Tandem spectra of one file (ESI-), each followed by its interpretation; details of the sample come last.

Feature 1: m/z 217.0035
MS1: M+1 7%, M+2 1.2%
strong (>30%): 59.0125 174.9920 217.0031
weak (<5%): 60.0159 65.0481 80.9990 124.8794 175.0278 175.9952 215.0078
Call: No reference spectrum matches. Formula candidates: C5H5N4O4S- (score 0.53, explains 64%); C4H11O6P2- (score 0.42, explains 64%). If right, neutral C5H6N4O4S, [M-H]-. Neutral losses: C2H2O to 174.9920. It comes off at 4.3 min. CE 24.

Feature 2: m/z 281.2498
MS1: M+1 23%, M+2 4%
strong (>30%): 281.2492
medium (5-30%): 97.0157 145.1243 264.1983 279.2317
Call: Tentative composition C18H33O2-. A better scan would help confirm this. It comes off at 4.3 min. CE 24.

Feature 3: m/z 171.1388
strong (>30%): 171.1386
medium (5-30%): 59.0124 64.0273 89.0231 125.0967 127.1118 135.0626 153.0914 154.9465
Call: Tentative composition C10H19O2-. This spectrum alone may not be enough to confirm it. The spectrum may be mixed. It comes off at 4.3 min. CE 24.

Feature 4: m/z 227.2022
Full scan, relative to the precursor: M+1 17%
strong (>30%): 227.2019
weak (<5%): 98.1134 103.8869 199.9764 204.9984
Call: The ion is C14H27O2-. A better scan would help confirm this. It comes off at 4.2 min. CE 24.

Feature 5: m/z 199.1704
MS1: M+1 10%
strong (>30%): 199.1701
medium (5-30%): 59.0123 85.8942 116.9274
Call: Tentative composition C12H23O2-. It comes off at 4.2 min. CE 24.

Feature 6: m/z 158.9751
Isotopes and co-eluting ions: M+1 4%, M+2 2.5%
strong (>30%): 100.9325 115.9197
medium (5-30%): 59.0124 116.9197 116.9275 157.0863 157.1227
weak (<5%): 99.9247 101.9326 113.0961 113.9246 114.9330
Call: Reads as inorganic or metal-containing ion. It comes off at 4.3 min. CE 24.

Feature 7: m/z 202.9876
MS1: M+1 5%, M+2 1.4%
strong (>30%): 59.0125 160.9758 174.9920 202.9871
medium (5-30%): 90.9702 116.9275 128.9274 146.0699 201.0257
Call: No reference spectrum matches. Formula candidates: C5H4N2O5P- (score 0.15, explains 69%). Neutral losses: CO to 174.9920. It comes off at 4.3 min. CE 24.

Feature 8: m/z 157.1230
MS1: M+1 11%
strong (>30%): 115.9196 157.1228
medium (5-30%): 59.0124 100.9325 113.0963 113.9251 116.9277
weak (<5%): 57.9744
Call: Tentative composition C9H17O2-. It comes off at 4.3 min. CE 24.

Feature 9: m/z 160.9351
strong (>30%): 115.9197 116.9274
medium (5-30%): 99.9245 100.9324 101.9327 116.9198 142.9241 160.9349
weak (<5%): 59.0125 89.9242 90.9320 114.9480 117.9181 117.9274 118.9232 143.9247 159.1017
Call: Reads as inorganic or metal-containing ion. It comes off at 4.1 min. CE 24.

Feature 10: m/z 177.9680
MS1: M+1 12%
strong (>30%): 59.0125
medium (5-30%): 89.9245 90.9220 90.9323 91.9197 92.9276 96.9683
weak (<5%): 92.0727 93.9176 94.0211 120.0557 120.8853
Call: Reads as inorganic or metal-containing ion. It comes off at 4.2 min. CE 24.

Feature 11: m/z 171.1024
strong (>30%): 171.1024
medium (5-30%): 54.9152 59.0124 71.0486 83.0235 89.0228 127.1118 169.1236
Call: Tentative composition C9H15O3-. A better scan would help confirm this. The spectrum may be mixed. It comes off at 4.3 min. CE 24.

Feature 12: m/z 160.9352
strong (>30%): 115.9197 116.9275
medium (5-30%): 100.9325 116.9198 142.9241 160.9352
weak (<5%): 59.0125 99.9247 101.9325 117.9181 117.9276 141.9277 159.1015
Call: Reads as inorganic or metal-containing ion. It comes off at 4.3 min. CE 24.

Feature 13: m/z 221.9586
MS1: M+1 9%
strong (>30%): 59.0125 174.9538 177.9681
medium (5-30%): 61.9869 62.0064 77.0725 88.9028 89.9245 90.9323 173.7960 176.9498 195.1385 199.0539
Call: Reads as inorganic or metal-containing ion. It comes off at 4.2 min. CE 24.

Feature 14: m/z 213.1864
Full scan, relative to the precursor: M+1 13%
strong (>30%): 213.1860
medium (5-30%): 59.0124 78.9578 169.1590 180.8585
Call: Tentative composition C13H25O2-. A better scan would help confirm this. It comes off at 4.2 min. CE 24.

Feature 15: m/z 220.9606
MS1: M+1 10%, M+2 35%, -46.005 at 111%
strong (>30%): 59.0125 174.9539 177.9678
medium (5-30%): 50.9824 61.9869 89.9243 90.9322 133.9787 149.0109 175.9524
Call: Reads as inorganic or metal-containing ion. It comes off at 4.3 min. CE 24.

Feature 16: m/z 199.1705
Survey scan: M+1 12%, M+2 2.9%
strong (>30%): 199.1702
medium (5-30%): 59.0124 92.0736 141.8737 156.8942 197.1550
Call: Likely formula C12H24O2 ([M-H]-, ion C12H23O2-). It comes off at 4.3 min. CE 24.

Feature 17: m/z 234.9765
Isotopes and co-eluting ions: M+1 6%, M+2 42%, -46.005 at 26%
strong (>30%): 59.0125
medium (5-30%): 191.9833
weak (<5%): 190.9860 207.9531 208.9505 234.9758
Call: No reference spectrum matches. Formula candidates: C6H4ClN2O6- (score 0.49, explains 68%); C4H9ClO7P- (score 0.10, explains 65%). It comes off at 4.3 min. CE 24.

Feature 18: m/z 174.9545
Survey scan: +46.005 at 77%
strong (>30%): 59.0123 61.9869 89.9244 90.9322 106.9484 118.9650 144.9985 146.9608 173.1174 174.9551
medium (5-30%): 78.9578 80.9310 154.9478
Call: Reads as inorganic or metal-containing ion. It comes off at 4.2 min. CE 24.

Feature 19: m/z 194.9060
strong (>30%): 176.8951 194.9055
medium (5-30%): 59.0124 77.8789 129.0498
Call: Reads as inorganic or metal-containing ion. It comes off at 4.2 min. CE 24.

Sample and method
Organism: Homo sapiens
MS platform: Thermo Q Exactive Orbitrap
Study design: Untargeted lipidomics of three human cell types (THP1, K562 and mobilized peripheral blood CD34+ cells) at baseline, focusing on phospholipids relevant to endosomal antiviral immunity. The design compares cell types, each with three replicates, in both ionisation polarities.
Strain: K562
Genotype: IFITM3 overexpression
Material: cultured cells
Run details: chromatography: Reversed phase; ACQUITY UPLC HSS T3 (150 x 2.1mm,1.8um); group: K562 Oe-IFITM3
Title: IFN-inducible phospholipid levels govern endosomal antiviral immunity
